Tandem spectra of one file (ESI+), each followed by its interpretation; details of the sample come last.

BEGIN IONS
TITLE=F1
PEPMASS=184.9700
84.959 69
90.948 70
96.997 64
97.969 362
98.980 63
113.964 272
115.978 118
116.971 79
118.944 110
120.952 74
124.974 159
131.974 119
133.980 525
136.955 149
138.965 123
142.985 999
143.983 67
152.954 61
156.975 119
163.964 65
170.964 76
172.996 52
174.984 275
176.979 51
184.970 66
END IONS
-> Reads as inorganic or metal-containing ion. RT 11 s.

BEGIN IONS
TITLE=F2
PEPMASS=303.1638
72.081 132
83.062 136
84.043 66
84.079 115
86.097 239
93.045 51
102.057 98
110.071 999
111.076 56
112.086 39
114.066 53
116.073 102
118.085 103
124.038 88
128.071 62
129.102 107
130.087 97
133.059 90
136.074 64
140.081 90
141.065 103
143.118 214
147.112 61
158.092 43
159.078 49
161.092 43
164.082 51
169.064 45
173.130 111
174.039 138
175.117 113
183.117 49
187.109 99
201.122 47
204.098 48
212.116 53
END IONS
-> Fragments with one fitting formula: 116.073 C5H10NO2+, 114.066 C4H8N3O+, 102.057 C4H8NO2+, 86.097 C5H12N+, 83.062 C4H7N2+, 72.081 C4H10N+. Often a marker: 86.097 (leucine or isoleucine immonium); isomers are possible. No confident formula. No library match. RT 39 s.

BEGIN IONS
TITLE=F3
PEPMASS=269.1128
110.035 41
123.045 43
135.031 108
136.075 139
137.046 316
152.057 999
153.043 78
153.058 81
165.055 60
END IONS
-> Tentative formulas, best first: C12H17N2O5+ (score 0.18, explains 86%). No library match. RT 42 s.

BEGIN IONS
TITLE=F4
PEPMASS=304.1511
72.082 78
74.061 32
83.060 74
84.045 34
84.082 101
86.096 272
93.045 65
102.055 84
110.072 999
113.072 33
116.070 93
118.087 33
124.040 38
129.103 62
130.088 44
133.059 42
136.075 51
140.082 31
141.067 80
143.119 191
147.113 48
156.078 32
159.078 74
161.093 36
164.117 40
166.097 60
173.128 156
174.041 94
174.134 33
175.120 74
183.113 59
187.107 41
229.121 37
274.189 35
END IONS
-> C12H22N3O6+; most likely C12H21N3O6 as [M+H]+. No structure assigned. RT 42 s.
Fragment ions: m/z 72.082 C4H10N+; m/z 83.060 C4H7N2+; m/z 84.082 C5H10N+; m/z 86.096 C5H12N+; m/z 93.045 C5H5N2+; m/z 102.055 C4H8NO2+; m/z 110.072 C5H8N3+; m/z 116.070 C5H10NO2+; m/z 129.103 C6H13N2O+; m/z 130.088 C6H12NO2+; m/z 141.067 C6H9N2O2+; m/z 143.119 C7H15N2O+; m/z 147.113 C6H15N2O2+; m/z 159.078 C6H11N2O3+; m/z 166.097 C8H12N3O+; m/z 173.128 C8H17N2O2+; m/z 174.041 C6H8NO5+; m/z 183.113 C9H15N2O2+
Structure candidates for C12H21N3O6 [M+H]+, most likely first: Gly-Glu-Val, CC(C)C(NC(=O)C(CCC(=O)O)NC(=O)CN)C(=O)O: 23%; something else: 77%

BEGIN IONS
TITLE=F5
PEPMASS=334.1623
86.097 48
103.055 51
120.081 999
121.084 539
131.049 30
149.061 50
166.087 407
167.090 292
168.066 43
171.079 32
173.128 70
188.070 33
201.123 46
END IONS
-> Fragments with one fitting formula: 103.055 C8H7+. Tentative formulas, best first: C13H24N3O7+ (score 0.16, explains 88%). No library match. RT 52 s.

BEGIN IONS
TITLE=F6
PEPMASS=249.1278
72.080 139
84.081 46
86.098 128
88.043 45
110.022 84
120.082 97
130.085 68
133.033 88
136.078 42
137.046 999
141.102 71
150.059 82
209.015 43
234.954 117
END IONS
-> Tentative composition C10H21N2O3S+. The call may need more than this one scan. Much of the strong signal is not assigned to this ion. RT 73 s.

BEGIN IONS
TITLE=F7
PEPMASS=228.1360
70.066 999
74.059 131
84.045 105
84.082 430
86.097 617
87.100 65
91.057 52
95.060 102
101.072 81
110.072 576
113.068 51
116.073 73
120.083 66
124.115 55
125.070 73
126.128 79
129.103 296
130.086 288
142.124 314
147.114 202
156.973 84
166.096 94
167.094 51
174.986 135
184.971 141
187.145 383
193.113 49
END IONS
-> Tentative composition C10H18N3O3+. The call may need more than this one scan. RT 87 s.
Fragment ions: m/z 70.066 C4H8N+; m/z 74.059 C3H8NO+; m/z 84.045 C4H6NO+; m/z 84.082 C5H10N+; m/z 86.097 C5H12N+; m/z 95.060 C5H7N2+; m/z 101.072 C4H9N2O+; m/z 110.072 C5H8N3+; m/z 116.073 C5H10NO2+; m/z 126.128 C8H16N+; m/z 129.103 C6H13N2O+; m/z 130.086 C6H12NO2+; m/z 142.124 C8H16NO+; m/z 147.114 C6H15N2O2+
Structure candidates for C10H17N3O3 [M+H]+, most likely first: CCC(C)C(NC(=O)C=CC(=N)N)C(=O)O (in silico): 10%; something else: 90%

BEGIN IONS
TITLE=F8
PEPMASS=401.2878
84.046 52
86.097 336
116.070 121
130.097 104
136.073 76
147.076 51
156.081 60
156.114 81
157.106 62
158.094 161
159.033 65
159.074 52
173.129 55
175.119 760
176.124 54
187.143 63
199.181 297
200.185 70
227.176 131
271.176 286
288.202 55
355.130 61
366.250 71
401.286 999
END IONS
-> [M+H]+ of C18H36N6O4; probably isoleucylleucylarginine, CCC(C)C(N)C(=O)NC(CC(C)C)C(=O)NC(CCCN=C(N)N)C(=O)O or a near isomer. Class: Polypeptides. RT 90 s.
Fragment ions: m/z 84.046 C4H6NO+; m/z 86.097 C5H12N+; m/z 136.073 C3H10N3O3+; m/z 156.081 C11H10N+; m/z 156.114 C7H14N3O+; m/z 158.094 C6H12N3O2+; m/z 173.129 C8H17N2O2+; m/z 175.119 C6H15N4O2+; m/z 199.181 C11H23N2O+; m/z 227.176 C12H23N2O2+; m/z 271.176 C12H23N4O3+; m/z 366.250 C18H32N5O3+; m/z 401.286 C18H37N6O4+ (precursor)
Structure candidates for C18H36N6O4 [M+H]+, most likely first: leucylleucylarginine, CC(C)CC(N)C(=O)NC(CC(C)C)C(=O)NC(CCCN=C(N)N)C(=O)O: 30%; isoleucylleucylarginine, CCC(C)C(N)C(=O)NC(CC(C)C)C(=O)NC(CCCN=C(N)N)C(=O)O: 4%; leucylisoleucylarginine, CCC(C)C(NC(=O)C(N)CC(C)C)C(=O)NC(CCCN=C(N)N)C(=O)O: 3%; something else: 63%

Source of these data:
Source: Mus musculus
Acquired on: maXis
Preparation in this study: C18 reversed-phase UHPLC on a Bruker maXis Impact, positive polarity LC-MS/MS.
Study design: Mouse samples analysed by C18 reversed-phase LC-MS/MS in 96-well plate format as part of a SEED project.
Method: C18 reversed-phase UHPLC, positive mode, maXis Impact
Data set: SEED - select analysis files
